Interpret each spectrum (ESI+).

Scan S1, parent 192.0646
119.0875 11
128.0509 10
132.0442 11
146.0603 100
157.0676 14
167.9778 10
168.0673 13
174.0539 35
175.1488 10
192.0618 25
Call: Best ion formula, uncertain: C10H10NO3+. This spectrum alone may not be enough to confirm it. Retention 1.7 min.
Annotated peaks: 132.0442 C8H6NO+ loss of C2H4O2; 146.0603 C9H8NO+ loss of CH2O2; 174.0539 C10H8NO2+ loss of H2O
Possible structures for C10H9NO3 [M+H]+ (probability): 33% (2-oxo-2,3-dihydro-1H-indol-3-yl)acetic acid, O=C(O)CC1C(O)=Nc2ccccc21; 67% other

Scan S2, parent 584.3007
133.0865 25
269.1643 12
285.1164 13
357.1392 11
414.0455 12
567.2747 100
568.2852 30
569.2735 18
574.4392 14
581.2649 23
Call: Precursor loses NH3 to 567.2747. No formula scored well. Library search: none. Retention 1.7 min.

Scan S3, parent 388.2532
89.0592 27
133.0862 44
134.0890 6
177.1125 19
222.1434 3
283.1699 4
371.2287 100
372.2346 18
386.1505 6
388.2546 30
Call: [M+NH4]+ of C16H34O9; best candidate, uncertain: Octaethylene glycol, OCCOCCOCCOCCOCCOCCOCCOCCO. Retention 1.7 min.
Annotated peaks: 89.0592 C4H9O2+; 371.2287 C16H35O9+ loss of NH3; 388.2546 C16H38NO9+ (precursor)
Possible structures for C16H34O9 [M+NH4]+ (probability): 53% Octaethylene glycol, OCCOCCOCCOCCOCCOCCOCCOCCO; 47% other

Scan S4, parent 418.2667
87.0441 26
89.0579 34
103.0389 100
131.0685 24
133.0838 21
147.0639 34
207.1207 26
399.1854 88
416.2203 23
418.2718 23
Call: Small ions: 103.0389 C4H7O3+, 87.0441 C4H7O2+. No formula scored well. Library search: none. Retention 1.9 min.

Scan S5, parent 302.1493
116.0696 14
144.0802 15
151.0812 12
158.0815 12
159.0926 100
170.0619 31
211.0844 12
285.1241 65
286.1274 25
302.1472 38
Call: Composition C16H20N3O3+; not identified further. Retention 1.9 min.

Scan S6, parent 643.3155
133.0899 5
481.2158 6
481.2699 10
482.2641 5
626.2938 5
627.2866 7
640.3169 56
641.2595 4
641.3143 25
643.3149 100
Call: Best ion formula, uncertain: C26H52NaO16+. This ion alone may not settle the call. Retention 1.9 min.

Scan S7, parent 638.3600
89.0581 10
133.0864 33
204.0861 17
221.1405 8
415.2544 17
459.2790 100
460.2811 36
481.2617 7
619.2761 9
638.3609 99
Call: Ion C26H56NO16+, likely [M+NH4]+ of C26H52O16; structure open. Class: Organooxygen compounds. Retention 1.9 min.
Annotated peaks: 204.0861 C8H14NO5+; 415.2544 C18H39O10+; 459.2790 C20H43O11+ loss of C6H13NO5; 638.3609 C26H56NO16+ (precursor)
Possible structures for C26H52O16 [M+NH4]+ (probability): 19% OCCOCCOCCOCCOCCOCCOCCOCCOCCOCCOC1OC(CO)C(O)C(O)C1O (in silico); 81% other

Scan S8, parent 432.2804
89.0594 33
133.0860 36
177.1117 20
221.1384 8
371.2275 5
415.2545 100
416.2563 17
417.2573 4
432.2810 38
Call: Likely Nonaethylene glycol, OCCOCCOCCOCCOCCOCCOCCOCCOCCO (C18H38O10, [M+NH4]+). Retention 1.9 min.
Annotated peaks: 89.0594 C4H9O2+ (*CCOCCO); 221.1384 C10H21O5+ (*CCOCCOCCOCCOCCO); 371.2275 C16H35O9+ (*OCCOCCOCCOCCOCCOCCOCCOCCO); 415.2545 C18H39O10+ loss of NH3; 432.2810 C18H42NO10+ (precursor)
Possible structures for C18H38O10 [M+NH4]+ (probability): 87% Nonaethylene glycol, OCCOCCOCCOCCOCCOCCOCCOCCOCCO; 13% other

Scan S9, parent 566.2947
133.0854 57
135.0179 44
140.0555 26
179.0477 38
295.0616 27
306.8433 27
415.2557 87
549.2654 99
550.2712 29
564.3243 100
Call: Precursor loses NH3 to 549.2654. No formula scored well. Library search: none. Retention 1.9 min.

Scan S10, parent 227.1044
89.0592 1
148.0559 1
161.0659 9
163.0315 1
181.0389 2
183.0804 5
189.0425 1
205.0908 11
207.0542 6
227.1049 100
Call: Best ion formula, uncertain: C13H16NaO2+. This ion alone may not settle the call. Retention 1.9 min.

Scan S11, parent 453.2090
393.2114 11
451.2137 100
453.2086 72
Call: Composition C18H38KO10+; not identified further. This ion alone may not settle the call. Some main peaks are unassigned, so the spectrum may be mixed. Retention 1.9 min.

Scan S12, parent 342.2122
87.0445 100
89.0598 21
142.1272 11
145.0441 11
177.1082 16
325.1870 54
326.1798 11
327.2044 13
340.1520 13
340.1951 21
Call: Best ion formula, uncertain: C14H32NO8+. Retention 2.0 min.
Annotated peaks: 87.0445 C4H7O2+; 89.0598 C4H9O2+; 325.1870 C14H29O8+ loss of NH3; 326.1798 C13H28NO8+ loss of CH4
Possible structures for C14H28O8 [M+NH4]+ (probability): 44% formylmethyl hexaethylene glycol, O=CCOCCOCCOCCOCCOCCOCCO; 56% other

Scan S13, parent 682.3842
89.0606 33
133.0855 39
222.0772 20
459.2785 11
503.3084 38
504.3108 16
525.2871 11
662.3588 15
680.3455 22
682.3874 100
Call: No formula scored well. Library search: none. Retention 2.0 min.

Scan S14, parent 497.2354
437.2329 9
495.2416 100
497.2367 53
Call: Composition C20H42KO11+; not identified further. This ion alone may not settle the call. Some main peaks are unassigned, so the spectrum may be mixed. Retention 2.0 min.

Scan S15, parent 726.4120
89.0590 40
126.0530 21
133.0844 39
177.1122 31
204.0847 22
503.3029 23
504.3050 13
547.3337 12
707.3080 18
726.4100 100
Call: Small ions: 89.0590 C4H9O2+. No formula scored well. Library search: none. Retention 2.0 min.

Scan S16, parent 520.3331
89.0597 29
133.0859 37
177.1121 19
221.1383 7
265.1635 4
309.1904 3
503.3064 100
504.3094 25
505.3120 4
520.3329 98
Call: Likely undecaethylene glycol, OCCOCCOCCOCCOCCOCCOCCOCCOCCOCCOCCO (C22H46O12, [M+NH4]+). Class: Organooxygen compounds. Retention 2.1 min.
Annotated peaks: 89.0597 C4H9O2+ (*CCOCCO); 221.1383 C10H21O5+ (*CCOCCOCCOCCOCCO); 503.3064 C22H47O12+ loss of NH3; 520.3329 C22H50NO12+ (precursor)
Possible structures for C22H46O12 [M+NH4]+ (probability): 86% undecaethylene glycol, OCCOCCOCCOCCOCCOCCOCCOCCOCCOCCOCCO; 14% other

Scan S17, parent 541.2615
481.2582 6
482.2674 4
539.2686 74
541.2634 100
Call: Composition C22H46KO12+; not identified further. This ion alone may not settle the call. Retention 2.1 min.

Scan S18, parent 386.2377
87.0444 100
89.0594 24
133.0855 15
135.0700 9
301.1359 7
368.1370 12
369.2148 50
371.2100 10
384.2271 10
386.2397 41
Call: Small ions: 89.0594 C4H9O2+, 87.0444 C4H7O2+. No formula scored well. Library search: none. Retention 2.1 min.

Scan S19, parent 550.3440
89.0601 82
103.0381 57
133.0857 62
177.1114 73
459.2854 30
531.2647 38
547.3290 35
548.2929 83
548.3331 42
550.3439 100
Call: Ion C23H52NO13+, likely [M+NH4]+ of C23H48O13; structure open. Retention 2.1 min.
Annotated peaks: 89.0601 C4H9O2+; 103.0381 C4H7O3+; 550.3439 C23H52NO13+ (precursor)

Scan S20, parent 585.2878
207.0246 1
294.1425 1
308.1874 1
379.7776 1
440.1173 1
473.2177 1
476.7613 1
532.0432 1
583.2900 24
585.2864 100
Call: Composition C24H50KO13+; not identified further. This ion alone may not settle the call. Retention 2.2 min.

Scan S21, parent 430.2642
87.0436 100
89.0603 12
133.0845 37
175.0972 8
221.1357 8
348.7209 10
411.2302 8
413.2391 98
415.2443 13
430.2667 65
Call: Small ions: 89.0603 C4H9O2+, 87.0436 C4H7O2+. No formula scored well. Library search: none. Retention 2.2 min.

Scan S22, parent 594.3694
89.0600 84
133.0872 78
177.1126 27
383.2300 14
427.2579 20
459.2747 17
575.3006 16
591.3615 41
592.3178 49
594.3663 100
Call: Ion C25H56NO14+, likely [M+NH4]+ of C25H52O14; structure open. Retention 2.2 min.

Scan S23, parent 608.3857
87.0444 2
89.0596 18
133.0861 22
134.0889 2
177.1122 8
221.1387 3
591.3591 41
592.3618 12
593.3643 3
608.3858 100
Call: [M+NH4]+ of C26H54O14; best candidate, uncertain: HO-PEG13-OH, OCCOCCOCCOCCOCCOCCOCCOCCOCCOCCOCCOCCOCCO. Retention 2.2 min.
Annotated peaks: 89.0596 C4H9O2+; 221.1387 C10H21O5+; 591.3591 C26H55O14+ loss of NH3; 608.3858 C26H58NO14+ (precursor)
Possible structures for C26H54O14 [M+NH4]+ (probability): 69% HO-PEG13-OH, OCCOCCOCCOCCOCCOCCOCCOCCOCCOCCOCCOCCOCCO; 31% other

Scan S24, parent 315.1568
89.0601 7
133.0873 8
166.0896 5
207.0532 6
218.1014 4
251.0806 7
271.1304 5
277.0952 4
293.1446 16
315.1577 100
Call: Small ions: 89.0601 C4H9O2+. No formula scored well. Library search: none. Retention 2.2 min.

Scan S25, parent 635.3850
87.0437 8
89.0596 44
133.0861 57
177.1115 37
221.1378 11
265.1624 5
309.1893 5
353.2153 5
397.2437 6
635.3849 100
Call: [M+H]+ of C28H58O15; probably HO-PEG14-OH, OCCOCCOCCOCCOCCOCCOCCOCCOCCOCCOCCOCCOCCOCCO or a near isomer. Retention 2.3 min.
Annotated peaks: 87.0437 C4H7O2+; 89.0596 C4H9O2+; 221.1378 C10H21O5+; 265.1624 C12H25O6+; 309.1893 C14H29O7+; 353.2153 C16H33O8+; 397.2437 C18H37O9+; 635.3849 C28H59O15+ (precursor)
Possible structures for C28H58O15 [M+H]+ (probability): 34% HO-PEG14-OH, OCCOCCOCCOCCOCCOCCOCCOCCOCCOCCOCCOCCOCCOCCO; 66% other

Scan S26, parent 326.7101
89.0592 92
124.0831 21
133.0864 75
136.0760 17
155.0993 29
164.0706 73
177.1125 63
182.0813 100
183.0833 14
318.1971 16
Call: Small ions: 89.0592 C4H9O2+. No formula scored well. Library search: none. Retention 2.3 min.

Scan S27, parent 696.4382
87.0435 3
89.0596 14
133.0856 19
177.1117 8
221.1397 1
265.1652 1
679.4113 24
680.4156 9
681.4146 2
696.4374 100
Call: Likely HO-PEG15-OH, OCCOCCOCCOCCOCCOCCOCCOCCOCCOCCOCCOCCOCCOCCOCCO (C30H62O16, [M+NH4]+). Retention 2.4 min.
Annotated peaks: 87.0435 C4H7O2+; 89.0596 C4H9O2+ (*CCOCCO); 265.1652 C12H25O6+ (*CCOCCOCCOCCOCCOCCO); 679.4113 C30H63O16+ loss of NH3; 696.4374 C30H66NO16+ (precursor)
Possible structures for C30H62O16 [M+NH4]+ (probability): 76% HO-PEG15-OH, OCCOCCOCCOCCOCCOCCOCCOCCOCCOCCOCCOCCOCCOCCOCCO; 24% other

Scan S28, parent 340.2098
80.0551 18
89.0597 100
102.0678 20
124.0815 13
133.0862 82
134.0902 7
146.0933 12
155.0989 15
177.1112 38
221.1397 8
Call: Small ions: 89.0597 C4H9O2+. Ranked ion formulas (unconfirmed): C18H30NO5+ 0.16. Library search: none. Retention 2.4 min.

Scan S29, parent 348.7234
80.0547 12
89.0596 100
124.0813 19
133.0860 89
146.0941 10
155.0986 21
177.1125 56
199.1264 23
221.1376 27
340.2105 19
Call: Small ions: 89.0596 C4H9O2+. No formula scored well. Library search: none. Retention 2.4 min.

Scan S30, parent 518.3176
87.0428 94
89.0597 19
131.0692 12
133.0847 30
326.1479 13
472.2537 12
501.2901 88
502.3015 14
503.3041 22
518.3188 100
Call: Best ion formula, uncertain: C22H48NO12+. This spectrum alone may not be enough to confirm it. Retention 2.4 min.

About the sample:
Organism or sample type: Homo sapiens
Instrument: maXis
Study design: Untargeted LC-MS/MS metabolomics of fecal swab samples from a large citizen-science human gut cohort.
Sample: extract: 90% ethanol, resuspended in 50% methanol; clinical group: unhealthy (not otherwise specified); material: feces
Dataset: AmericanGut3K dataset
